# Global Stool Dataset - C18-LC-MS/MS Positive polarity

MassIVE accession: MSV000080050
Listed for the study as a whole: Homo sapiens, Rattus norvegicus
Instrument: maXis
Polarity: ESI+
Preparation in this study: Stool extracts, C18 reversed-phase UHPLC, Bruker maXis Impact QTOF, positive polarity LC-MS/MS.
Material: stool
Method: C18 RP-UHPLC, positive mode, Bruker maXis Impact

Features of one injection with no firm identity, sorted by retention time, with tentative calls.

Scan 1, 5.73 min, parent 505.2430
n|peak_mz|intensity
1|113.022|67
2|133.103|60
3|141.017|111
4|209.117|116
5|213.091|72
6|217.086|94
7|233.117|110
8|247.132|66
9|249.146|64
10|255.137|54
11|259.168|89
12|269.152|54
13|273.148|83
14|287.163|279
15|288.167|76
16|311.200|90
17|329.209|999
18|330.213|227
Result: Fragment formulas: 329.209 C21H29O3+, 287.163 C18H23O3+, 209.117 C12H17O3+. Best ion formula, uncertain: C27H37O9+.

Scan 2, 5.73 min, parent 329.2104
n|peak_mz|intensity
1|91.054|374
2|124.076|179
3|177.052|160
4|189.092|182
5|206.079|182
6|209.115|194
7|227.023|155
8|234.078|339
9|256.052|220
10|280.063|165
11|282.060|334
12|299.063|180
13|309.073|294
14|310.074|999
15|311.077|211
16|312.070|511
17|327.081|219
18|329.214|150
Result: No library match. Formula: undetermined. Fragments with one fitting formula: 124.076 C7H10NO+, 91.054 C7H7+.

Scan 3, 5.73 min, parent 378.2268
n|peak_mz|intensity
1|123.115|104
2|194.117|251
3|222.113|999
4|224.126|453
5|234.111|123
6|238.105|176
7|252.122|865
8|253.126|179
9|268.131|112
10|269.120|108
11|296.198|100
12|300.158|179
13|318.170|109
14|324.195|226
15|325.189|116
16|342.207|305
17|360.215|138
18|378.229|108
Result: Fragments: 342.207 C21H28NO3+, 324.195 C21H26NO2+, 300.158 C18H22NO3+, 252.122 C13H18NO4+, 222.113 C12H16NO3+, 194.117 C11H16NO2+. Best ion formula, uncertain: C21H32NO5+.

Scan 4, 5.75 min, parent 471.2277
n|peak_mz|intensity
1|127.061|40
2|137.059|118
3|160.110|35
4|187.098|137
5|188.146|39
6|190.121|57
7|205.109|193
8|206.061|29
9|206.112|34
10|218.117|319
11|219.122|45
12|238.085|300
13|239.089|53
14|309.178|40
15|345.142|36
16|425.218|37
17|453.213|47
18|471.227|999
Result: Best ion formula, uncertain: C29H31N2O4+.

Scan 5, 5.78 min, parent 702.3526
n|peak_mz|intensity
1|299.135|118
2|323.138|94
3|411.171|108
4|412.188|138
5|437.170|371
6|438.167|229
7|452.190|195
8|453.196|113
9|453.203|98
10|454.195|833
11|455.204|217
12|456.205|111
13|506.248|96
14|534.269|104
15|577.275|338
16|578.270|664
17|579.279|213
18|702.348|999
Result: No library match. Formula: undetermined.

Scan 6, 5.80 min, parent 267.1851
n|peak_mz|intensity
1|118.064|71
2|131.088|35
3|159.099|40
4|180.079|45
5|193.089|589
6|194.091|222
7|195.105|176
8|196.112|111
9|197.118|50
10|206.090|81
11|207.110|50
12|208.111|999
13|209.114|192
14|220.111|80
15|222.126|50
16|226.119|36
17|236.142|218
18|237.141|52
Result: Fragments: 236.142 C17H18N+, 222.126 C16H16N+, 208.111 C15H14N+, 196.112 C14H14N+, 180.079 C13H10N+, 118.064 C8H8N+. [M+H]+ of C18H22N2; best candidate, uncertain: desipramine, CNCCCN1c2ccccc2CCc2ccccc21.
Ranked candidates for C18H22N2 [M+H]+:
  0.65 desipramine, CNCCCN1c2ccccc2CCc2ccccc21
  0.03 3-(3,6-dimethylcarbazol-9-yl)-N-methylpropan-1-amine, CNCCCn1c2ccc(C)cc2c2cc(C)ccc21
  0.32 something else

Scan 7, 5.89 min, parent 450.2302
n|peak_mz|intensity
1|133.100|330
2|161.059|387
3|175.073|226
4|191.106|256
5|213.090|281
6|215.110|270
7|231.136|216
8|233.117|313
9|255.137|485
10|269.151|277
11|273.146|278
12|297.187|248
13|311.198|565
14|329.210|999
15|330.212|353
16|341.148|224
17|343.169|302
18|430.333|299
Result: Fragments: 329.210 C21H29O3+, 311.198 C21H27O2+, 255.137 C17H19O2+, 161.059 C10H9O2+. Best ion formula, uncertain: C24H36NO5S+.

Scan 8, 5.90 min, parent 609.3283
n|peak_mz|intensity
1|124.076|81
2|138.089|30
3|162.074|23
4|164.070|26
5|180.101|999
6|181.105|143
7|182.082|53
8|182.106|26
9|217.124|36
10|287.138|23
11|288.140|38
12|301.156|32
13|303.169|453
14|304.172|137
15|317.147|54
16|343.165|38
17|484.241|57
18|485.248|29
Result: Fragments: 303.169 C17H23N2O3+, 180.101 C10H14NO2+. Ion C33H45N4O7+, likely [M+H]+ of C33H44N4O7; structure open. Likely class: Tetrapyrroles and derivatives.
Ranked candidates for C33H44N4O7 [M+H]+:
  0.30 CCC1=C(C)C(Cc2[nH]c(Cc3[nH]c(CC4NC(=O)C(C)=C4CCO)c(C)c3CCC(=O)O)c(CCC(=O)O)c2C)NC1=O
  0.04 CC=C1C(=O)NC(Cc2[nH]c(Cc3[nH]c(=CC4NC(=O)C(C)C4CC)c(=CO)c3CCC(=O)O)c(CCC(=O)O)c2C)C1C
  0.04 CCC1C(=O)NC(Cc2[nH]c(Cc3[nH]c(C=C4NC(=O)C(C)C4CC)c(C)c3CCC(=O)O)c(CCC(=O)O)c2C)C1=CO
  0.62 something else

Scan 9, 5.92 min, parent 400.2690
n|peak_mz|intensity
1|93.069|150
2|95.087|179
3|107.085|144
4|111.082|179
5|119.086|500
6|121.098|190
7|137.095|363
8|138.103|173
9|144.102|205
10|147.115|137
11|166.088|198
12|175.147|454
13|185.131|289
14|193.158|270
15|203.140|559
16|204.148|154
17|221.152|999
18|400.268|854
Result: Best ion formula, uncertain: C21H38NO6+.

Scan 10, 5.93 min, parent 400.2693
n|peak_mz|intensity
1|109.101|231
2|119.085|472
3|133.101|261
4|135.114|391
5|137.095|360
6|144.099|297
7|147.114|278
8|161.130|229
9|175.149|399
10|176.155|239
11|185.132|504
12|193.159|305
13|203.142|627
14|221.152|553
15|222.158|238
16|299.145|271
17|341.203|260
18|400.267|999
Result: Fragments: 221.152 C14H21O2+, 203.142 C14H19O+, 193.159 C13H21O+, 185.132 C14H17+, 137.095 C9H13O+, 119.085 C9H11+. Best ion formula, uncertain: C21H38NO6+.

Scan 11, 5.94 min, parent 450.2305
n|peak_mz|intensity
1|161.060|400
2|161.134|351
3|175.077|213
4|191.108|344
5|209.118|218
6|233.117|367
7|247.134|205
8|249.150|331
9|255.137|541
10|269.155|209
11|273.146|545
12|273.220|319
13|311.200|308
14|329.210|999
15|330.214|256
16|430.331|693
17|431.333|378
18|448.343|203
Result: Main product ions: 329.210 C21H29O3+, 255.137 C17H19O2+, 161.060 C10H9O2+. Best ion formula, uncertain: C24H36NO5S+.

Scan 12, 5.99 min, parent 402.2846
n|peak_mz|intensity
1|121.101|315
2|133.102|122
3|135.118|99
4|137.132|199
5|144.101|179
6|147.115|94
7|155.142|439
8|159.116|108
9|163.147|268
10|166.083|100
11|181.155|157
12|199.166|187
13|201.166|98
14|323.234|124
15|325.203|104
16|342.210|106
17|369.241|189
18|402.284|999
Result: Fragments: 163.147 C12H19+, 155.142 C10H19O+, 137.132 C10H17+, 121.101 C9H13+. Best ion formula, uncertain: C21H40NO6+.

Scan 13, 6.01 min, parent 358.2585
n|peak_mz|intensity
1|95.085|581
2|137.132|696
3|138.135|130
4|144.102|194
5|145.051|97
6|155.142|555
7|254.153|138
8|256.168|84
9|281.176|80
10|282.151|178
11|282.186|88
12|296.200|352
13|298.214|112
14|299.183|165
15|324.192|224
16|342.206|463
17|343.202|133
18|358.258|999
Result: Best ion formula, uncertain: C19H36NO5+. This scan alone may not settle the call.

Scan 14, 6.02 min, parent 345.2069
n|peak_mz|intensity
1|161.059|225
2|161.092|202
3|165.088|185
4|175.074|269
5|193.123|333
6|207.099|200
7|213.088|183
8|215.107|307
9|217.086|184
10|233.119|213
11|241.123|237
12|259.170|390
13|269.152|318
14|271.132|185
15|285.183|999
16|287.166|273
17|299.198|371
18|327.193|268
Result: Main product ions: 299.198 C20H27O2+, 285.183 C19H25O2+. Ion C21H29O4+, likely [M+H]+ of C21H28O4; structure open.
Ranked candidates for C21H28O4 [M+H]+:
  0.36 11-Nor-9-carboxy-.DELTA.9-THC, CCCCCc1cc(O)c2c(c1)OC(C)(C)C1CCC(C(=O)O)=CC21
  0.64 something else

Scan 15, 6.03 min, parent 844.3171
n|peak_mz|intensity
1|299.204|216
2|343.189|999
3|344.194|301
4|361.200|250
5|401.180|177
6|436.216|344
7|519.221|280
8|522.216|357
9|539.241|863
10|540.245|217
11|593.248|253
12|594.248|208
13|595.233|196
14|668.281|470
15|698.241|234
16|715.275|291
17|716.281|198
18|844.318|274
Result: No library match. Formula: undetermined. Losses from the precursor: C5H7NO3 to 715.275, C6H8O6 to 668.281.

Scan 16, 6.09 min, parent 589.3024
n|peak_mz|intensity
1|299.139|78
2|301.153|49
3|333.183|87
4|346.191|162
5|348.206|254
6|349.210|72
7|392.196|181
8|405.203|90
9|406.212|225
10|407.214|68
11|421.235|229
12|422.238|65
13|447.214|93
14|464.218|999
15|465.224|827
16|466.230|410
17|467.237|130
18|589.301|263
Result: Fragment formulas: 466.230 C26H32N3O5+, 465.224 C28H33O6+, 406.212 C24H28N3O3+, 348.206 C22H26N3O+. Ion C33H41N4O6+, likely [M+H]+ of C33H40N4O6; structure open. Likely class: Tetrapyrroles and derivatives.
Ranked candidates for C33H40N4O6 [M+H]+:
  0.13 CC=C1C(=CC2=NC(=Cc3[nH]c(CC4NC(=O)C(CC)=C4C)c(C)c3CCC(=O)O)C(CCC(=O)O)=C2C)NC(=O)C1C (in silico)
  0.87 something else

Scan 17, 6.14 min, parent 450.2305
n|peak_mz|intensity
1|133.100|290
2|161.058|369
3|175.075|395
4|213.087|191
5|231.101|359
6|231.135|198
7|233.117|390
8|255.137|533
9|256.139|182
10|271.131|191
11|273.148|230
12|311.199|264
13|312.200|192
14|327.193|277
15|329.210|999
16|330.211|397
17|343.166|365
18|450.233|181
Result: Best ion formula, uncertain: C24H36NO5S+. This scan alone may not settle the call.

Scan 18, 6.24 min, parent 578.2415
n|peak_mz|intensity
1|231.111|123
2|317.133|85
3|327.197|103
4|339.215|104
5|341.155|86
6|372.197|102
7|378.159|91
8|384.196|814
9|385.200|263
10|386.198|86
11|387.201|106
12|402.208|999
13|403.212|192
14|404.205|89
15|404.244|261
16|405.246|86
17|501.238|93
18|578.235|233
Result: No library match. Ranked ion formulas (unconfirmed): C29H40NO9S+ (92% of fragment height). Losses from the precursor: C6H8O6 to 402.208.

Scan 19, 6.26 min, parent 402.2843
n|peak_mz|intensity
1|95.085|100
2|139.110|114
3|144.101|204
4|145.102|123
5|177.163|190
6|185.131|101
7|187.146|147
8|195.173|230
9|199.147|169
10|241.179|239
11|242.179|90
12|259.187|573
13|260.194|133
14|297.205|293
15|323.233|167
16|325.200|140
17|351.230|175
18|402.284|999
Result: Best ion formula, uncertain: C21H40NO6+. Another ion of the same compound would help confirm this.

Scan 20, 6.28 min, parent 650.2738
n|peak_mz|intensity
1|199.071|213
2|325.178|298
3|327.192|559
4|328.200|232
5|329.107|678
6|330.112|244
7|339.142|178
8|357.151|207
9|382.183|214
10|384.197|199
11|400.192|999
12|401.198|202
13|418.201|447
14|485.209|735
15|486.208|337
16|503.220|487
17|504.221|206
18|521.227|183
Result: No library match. Formula: undetermined. Losses from the precursor: C5H7NO3 to 521.227.

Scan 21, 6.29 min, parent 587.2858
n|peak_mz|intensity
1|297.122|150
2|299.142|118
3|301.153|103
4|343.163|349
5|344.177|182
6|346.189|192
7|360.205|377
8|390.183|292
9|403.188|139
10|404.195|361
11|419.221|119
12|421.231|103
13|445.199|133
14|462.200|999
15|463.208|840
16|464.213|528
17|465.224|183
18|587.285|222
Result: Assigned ions: 463.208 C28H31O6+, 462.200 C26H28N3O5+. Ion C33H39N4O6+, likely [M+H]+ of C33H38N4O6; structure open. Likely class: Tetrapyrroles and derivatives.
Ranked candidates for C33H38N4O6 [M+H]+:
  0.12 C=CC1=C(C)C(=O)NC1=CC1=NC(=Cc2[nH]c(CC3NC(=O)C(CC)=C3C)c(C)c2CCC(=O)O)C(CCC(=O)O)=C1C (in silico)
  0.88 something else

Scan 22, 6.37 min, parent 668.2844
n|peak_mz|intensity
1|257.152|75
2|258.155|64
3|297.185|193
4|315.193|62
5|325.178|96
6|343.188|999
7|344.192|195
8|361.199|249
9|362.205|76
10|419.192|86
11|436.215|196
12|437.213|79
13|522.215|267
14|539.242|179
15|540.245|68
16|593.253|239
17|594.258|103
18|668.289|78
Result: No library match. Formula: undetermined. Losses from the precursor: C2H5NO2 to 593.253, C5H7NO3 to 539.242.

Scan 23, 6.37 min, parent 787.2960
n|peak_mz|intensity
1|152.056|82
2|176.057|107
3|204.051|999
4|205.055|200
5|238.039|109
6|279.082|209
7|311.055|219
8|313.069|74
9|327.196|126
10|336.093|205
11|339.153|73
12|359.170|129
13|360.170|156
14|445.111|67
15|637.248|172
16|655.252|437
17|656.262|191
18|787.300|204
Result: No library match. Formula: undetermined. Losses from the precursor: C5H8O4 to 655.252.

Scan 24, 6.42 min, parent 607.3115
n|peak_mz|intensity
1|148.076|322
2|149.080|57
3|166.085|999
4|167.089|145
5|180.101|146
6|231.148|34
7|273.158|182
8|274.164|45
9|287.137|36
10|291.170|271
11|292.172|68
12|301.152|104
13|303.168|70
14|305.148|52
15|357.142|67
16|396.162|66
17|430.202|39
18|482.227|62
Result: Ion C33H43N4O7+, likely [M+H]+ of C33H42N4O7; structure open.

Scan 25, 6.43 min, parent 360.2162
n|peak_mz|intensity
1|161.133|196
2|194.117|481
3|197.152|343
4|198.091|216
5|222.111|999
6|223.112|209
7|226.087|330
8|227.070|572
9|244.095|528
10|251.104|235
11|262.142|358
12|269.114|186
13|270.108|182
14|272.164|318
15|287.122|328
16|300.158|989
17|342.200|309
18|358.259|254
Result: Assigned ions: 300.158 C18H22NO3+, 244.095 C14H14NO3+, 222.111 C12H16NO3+, 194.117 C11H16NO2+. Best ion formula, uncertain: C21H30NO4+.
